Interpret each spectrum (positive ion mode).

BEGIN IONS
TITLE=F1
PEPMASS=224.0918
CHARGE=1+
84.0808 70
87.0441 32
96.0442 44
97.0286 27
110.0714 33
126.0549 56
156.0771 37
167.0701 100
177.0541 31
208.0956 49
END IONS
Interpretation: Tentative composition C11H14NO4+. Retention 23 s.
Peaks:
  84.0808 = C5H10N+
  87.0441 = C4H7O2+
  96.0442 = C5H6NO+
  97.0286 = C5H5O2+
  126.0549 = C6H8NO2+ (C5H6O2 lost)
  167.0701 = C9H11O3+ (C2H3NO lost)
  177.0541 = C10H9O3+ (CH5NO lost)

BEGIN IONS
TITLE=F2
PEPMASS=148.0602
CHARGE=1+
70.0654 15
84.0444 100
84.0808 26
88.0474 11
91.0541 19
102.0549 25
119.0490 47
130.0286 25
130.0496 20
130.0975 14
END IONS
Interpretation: The ion is C5H10NO4+. This scan alone may not settle the call. Retention 23 s.

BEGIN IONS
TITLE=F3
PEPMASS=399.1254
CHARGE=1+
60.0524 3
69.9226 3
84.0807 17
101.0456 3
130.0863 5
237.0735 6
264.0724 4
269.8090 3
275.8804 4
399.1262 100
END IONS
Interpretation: Precursor loses C6H10O5 to 237.0735. Fragments with one fitting formula: 130.0863 C6H12NO2+, 84.0807 C5H10N+. Possible markers: 84.0807 (lysine or pipecolate immonium). Retention 25 s.

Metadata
Source: Homo sapiens
Mass spectrometer: Q Exactive
Sample metadata: extract: ethanol-water (9:1); time: visit 2; treatment: sleep restriction/sleep loss; material: stool; method: C18 reverse phase, positive mode, Q Exactive
Project: ONR Primary - Stool
